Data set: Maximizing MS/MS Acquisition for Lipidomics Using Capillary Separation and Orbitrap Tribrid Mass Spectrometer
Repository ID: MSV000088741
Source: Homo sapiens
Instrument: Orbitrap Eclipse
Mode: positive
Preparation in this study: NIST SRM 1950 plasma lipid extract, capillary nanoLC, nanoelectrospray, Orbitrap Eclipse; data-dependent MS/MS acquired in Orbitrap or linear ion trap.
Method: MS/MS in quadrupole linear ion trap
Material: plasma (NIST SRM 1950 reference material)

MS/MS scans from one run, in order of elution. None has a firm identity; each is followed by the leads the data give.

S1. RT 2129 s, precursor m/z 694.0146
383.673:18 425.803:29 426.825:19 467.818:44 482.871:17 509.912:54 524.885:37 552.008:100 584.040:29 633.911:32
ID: Likely inorganic or metal-containing ion.

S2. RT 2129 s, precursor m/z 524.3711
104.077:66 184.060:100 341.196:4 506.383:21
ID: Tentative composition C26H55NO7P+. Class: Glycerophospholipids.

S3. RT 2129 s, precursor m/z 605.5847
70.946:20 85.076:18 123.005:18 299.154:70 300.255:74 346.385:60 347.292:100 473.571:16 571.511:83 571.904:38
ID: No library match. No confident formula.
